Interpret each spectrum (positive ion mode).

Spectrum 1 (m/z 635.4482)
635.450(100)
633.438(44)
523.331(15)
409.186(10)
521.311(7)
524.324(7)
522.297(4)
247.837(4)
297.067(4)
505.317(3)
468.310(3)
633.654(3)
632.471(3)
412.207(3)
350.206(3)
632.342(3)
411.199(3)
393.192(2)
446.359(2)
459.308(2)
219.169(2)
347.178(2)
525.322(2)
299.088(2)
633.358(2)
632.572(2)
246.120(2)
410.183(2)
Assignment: Tentative formulas, best first: C37H63O8+, score 0.09. RT 660 s.

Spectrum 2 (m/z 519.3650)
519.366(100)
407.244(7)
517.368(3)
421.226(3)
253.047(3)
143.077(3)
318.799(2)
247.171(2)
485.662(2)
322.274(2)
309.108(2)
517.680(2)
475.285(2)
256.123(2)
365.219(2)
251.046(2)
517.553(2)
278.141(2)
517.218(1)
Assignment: Best ion formula, uncertain: C29H52NaO6+. This ion alone may not settle the call. RT 661 s.

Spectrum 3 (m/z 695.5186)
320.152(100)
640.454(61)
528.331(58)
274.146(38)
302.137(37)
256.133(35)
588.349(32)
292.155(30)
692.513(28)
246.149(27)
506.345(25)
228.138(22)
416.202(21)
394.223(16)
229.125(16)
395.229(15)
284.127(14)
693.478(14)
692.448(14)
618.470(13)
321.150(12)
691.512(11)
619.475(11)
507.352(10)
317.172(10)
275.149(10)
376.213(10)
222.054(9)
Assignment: Unassigned. RT 661 s.

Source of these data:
Species: Tunicata
Mass spectrometer: Bruker Maxis qTOF
Preparation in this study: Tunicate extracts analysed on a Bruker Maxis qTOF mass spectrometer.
This injection: material: tunicate extract; setting: South Africa marine collection; method: Bruker Maxis qTOF
Title: South African Tunicate Collection
